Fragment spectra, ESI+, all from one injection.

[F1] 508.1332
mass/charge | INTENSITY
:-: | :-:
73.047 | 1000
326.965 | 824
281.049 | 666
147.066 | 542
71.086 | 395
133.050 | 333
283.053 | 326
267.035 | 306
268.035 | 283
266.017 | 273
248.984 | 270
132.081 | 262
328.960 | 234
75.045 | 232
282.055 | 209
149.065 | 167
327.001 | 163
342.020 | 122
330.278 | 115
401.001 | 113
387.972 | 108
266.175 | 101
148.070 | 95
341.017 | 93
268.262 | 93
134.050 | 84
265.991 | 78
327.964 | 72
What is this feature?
Reads as siloxane background ion. A better scan would help confirm this. Confidence 0.93. Eluted at 19.5 min.

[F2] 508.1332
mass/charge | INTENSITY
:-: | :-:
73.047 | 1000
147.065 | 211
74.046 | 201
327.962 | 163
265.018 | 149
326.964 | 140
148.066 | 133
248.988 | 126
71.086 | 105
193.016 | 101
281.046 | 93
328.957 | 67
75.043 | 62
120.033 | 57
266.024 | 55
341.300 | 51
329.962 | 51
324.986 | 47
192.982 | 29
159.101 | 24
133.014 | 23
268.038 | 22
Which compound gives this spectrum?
Reads as siloxane background ion. A better scan would help confirm this. Confidence 0.93. Eluted at 19.5 min.

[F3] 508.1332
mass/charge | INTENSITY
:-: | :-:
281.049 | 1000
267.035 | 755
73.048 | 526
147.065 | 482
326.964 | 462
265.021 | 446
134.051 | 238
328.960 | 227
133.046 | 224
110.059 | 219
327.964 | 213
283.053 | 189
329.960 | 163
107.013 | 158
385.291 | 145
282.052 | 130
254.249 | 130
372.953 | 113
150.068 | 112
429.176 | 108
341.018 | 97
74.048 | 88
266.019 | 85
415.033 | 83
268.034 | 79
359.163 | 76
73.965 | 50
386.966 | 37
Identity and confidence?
Reads as siloxane background ion. Confidence 0.95. Eluted at 19.6 min.

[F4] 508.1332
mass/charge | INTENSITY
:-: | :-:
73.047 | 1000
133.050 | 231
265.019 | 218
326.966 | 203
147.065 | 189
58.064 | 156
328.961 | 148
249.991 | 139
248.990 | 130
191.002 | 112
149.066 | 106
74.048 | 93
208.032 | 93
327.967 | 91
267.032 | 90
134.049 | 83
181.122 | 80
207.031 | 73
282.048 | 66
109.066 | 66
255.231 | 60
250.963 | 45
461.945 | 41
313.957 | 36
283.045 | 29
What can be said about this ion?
Reads as siloxane background ion. A better scan would help confirm this. Confidence 0.93. Eluted at 19.6 min.

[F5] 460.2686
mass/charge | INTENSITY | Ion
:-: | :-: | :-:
119.086 | 1000 | C9H11+
135.079 | 292 | C7H9N3+•
281.139 | 228 | C16H17N4O+ loss of C11H17NO
159.103 | 142 | 
57.070 | 128 | C4H9+
129.053 | 101 | 
120.090 | 79 | 
386.968 | 56 | 
415.210 | 42 | C25H27N4O2+ loss of C2H7N
69.035 | 39 | 
121.093 | 38 | 
395.178 | 24 | 
120.853 | 24 | 
119.930 | 22 | 
Identity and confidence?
Ion formula probably C27H34N5O2+. A better scan would help confirm this. Confidence 0.81. Eluted at 19.6 min.

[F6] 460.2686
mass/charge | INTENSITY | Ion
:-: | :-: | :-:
119.085 | 1000 | C9H11+
135.079 | 365 | 
107.085 | 262 | C8H11+
120.088 | 197 | 
61.029 | 113 | C2H5O2+
83.049 | 88 | C5H7O+
74.047 | 67 | 
88.074 | 60 | 
386.966 | 58 | 
57.070 | 57 | C4H9+
326.965 | 34 | 
57.033 | 32 | 
375.212 | 27 | 
135.972 | 25 | 
352.764 | 22 | 
What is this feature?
Ion formula probably C27H34N5O2+. A better scan would help confirm this. Confidence 0.82. Eluted at 19.6 min.

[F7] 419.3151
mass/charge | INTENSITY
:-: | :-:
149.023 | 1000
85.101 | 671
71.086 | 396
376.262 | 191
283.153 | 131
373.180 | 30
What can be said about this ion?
Candidate ion formulas, none certain: C26H43O4+ (82% of fragment height). Top candidate: [M+H]+ of C26H42O4. If C26H43O4+: assigned ions: 149.023 C8H5O3+, 85.101 C6H13+, 71.086 C5H11+. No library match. Eluted at 19.6 min.

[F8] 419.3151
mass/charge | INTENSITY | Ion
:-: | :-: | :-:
57.070 | 1000 | C4H9+
194.100 | 581 | 
149.023 | 510 | C8H5O3+
71.085 | 406 | C5H11+
93.034 | 392 | C6H5O+
121.029 | 376 | C7H5O2+
151.029 | 314 | 
85.102 | 291 | C6H13+
359.249 | 152 | 
293.184 | 133 | 
85.869 | 50 | 
87.046 | 34 | 
Best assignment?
[M+H]+ of C26H42O4; a weak lead is Diisononyl phthalate, CC(C)CCCCCCOC(=O)c1ccccc1C(=O)OCCCCCCC(C)C or something close to it. Likely class: Benzene and substituted derivatives. Confidence 0.56. Eluted at 19.6 min.
Ranked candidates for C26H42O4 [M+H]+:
  0.56 Diisononyl phthalate, CC(C)CCCCCCOC(=O)c1ccccc1C(=O)OCCCCCCC(C)C
  0.06 CC(C)CCCCCCCOC(=O)c1ccccc1C(=O)OCCCCCC(C)C
  0.05 Dinonyl phthalate, CCCCCCCCCOC(=O)c1ccccc1C(=O)OCCCCCCCCC
  0.05 Bis(3,5,5-trimethylhexyl) phthalate, CC(CCOC(=O)c1ccccc1C(=O)OCCC(C)CC(C)(C)C)CC(C)(C)C
  0.04 CC(C)CCCCCCCCOC(=O)c1ccccc1C(=O)OCCCCC(C)C
  0.24 other

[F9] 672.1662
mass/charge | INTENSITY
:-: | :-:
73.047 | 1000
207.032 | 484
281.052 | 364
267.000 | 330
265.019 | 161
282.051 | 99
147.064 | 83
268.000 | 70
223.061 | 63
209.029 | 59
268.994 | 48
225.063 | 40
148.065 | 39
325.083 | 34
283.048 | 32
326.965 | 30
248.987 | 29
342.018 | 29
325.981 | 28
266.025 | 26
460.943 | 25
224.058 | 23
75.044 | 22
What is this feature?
Reads as siloxane background ion. Confidence 0.95. Eluted at 19.6 min.

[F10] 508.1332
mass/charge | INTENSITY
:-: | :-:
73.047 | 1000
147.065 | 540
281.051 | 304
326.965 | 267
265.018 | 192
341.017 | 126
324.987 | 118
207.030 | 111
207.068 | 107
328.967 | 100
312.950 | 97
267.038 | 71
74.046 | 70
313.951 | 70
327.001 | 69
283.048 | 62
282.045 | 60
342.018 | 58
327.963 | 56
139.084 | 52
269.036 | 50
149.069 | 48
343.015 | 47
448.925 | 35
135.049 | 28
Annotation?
Reads as siloxane background ion. Confidence 0.95. Eluted at 19.6 min.

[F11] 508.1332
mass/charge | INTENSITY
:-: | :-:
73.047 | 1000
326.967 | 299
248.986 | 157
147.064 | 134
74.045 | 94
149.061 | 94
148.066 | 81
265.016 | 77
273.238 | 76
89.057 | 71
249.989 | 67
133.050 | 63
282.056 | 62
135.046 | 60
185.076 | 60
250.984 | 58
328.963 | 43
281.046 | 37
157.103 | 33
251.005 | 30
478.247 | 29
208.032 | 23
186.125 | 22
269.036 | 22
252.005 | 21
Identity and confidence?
Reads as siloxane background ion. Confidence 0.95. Eluted at 19.6 min.

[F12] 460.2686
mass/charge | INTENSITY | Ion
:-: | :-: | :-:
119.086 | 1000 | C9H11+
135.082 | 448 | 
107.084 | 120 | 
129.052 | 100 | 
99.044 | 93 | C5H7O2+
111.044 | 86 | C6H7O2+
89.059 | 68 | 
92.010 | 44 | 
400.981 | 34 | 
84.050 | 23 | 
61.029 | 23 | 
Annotation?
Ion formula probably C27H34N5O2+. A better scan would help confirm this. Confidence 0.82. Eluted at 19.6 min.

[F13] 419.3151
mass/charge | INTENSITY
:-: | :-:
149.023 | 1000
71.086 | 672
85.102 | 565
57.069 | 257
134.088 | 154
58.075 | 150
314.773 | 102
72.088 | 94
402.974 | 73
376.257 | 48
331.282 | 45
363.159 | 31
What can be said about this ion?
Candidate ion formulas, none certain: C26H43O4+ (61% of fragment height). Top candidate: [M+H]+ of C26H42O4. If C26H43O4+: fragments: 331.282 C19H39O4+, 149.023 C8H5O3+, 85.102 C6H13+, 71.086 C5H11+, 57.069 C4H9+. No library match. Eluted at 19.6 min.

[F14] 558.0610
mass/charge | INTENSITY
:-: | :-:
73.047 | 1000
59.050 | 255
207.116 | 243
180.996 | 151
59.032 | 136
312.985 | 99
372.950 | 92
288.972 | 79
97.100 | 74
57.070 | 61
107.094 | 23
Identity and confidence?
Fragments with one fitting formula: 59.050 C3H7O+, 57.070 C4H9+. No formula scored well. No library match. Eluted at 19.6 min.

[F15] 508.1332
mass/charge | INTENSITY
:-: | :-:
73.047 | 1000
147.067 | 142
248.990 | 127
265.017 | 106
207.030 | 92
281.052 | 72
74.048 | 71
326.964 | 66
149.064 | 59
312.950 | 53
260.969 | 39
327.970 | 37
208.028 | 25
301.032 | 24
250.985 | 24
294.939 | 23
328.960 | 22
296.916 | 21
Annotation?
Reads as siloxane background ion. Confidence 0.95. Eluted at 19.6 min.

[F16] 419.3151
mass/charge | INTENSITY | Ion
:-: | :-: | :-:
57.070 | 1000 | C4H9+
65.039 | 477 | C5H5+
149.023 | 382 | C8H5O3+
275.862 | 101 | 
150.026 | 64 | 
60.048 | 54 | 
121.028 | 41 | C7H5O2+
What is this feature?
Likely formula C26H42O4 ([M+H]+, ion C26H43O4+). Likely class: Benzene and substituted derivatives. Confidence 0.96. Eluted at 19.6 min.
Ranked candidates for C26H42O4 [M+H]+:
  0.25 Diisononyl phthalate, CC(C)CCCCCCOC(=O)c1ccccc1C(=O)OCCCCCCC(C)C
  0.09 Bis(3,5,5-trimethylhexyl) phthalate, CC(CCOC(=O)c1ccccc1C(=O)OCCC(C)CC(C)(C)C)CC(C)(C)C
  0.09 CC(C)CCCCCCCCOC(=O)c1ccccc1C(=O)OCCCCC(C)C
  0.07 CC(C)CCCCCCCOC(=O)c1ccccc1C(=O)OCCCCCC(C)C
  0.05 Octyl decyl phthalate, CCCCCCCCCCOC(=O)c1ccccc1C(=O)OCCCCCCCC
  0.45 other

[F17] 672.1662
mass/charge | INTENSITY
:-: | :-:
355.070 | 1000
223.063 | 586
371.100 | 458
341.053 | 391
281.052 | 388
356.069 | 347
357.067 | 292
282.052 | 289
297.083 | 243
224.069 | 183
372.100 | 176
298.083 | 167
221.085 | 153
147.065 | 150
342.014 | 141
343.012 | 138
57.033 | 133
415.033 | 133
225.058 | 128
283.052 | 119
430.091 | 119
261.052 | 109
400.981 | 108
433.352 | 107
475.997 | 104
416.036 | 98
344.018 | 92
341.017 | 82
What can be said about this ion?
Fragments with one fitting formula: 57.033 C3H5O+. No formula scored well. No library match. Eluted at 19.6 min.

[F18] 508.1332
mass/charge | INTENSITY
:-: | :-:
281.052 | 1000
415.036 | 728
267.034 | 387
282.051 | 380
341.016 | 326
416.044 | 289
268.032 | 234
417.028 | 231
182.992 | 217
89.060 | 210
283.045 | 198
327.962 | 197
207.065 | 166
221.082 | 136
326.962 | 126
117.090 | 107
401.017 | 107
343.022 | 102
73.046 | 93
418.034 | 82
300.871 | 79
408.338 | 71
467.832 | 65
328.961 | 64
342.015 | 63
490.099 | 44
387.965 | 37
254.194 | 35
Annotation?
Reads as siloxane background ion. A better scan would help confirm this. Confidence 0.93. Eluted at 19.6 min.

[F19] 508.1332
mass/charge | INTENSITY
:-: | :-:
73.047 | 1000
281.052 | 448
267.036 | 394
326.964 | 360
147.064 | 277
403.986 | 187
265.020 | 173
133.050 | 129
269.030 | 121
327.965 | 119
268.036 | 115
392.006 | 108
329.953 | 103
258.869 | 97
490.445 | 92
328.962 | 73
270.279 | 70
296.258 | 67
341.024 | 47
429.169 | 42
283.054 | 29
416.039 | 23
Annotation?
Reads as siloxane background ion. Confidence 0.95. Eluted at 19.6 min.

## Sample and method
MS platform: 6545 Q-TOF LC/MS
Run type: blank
Title: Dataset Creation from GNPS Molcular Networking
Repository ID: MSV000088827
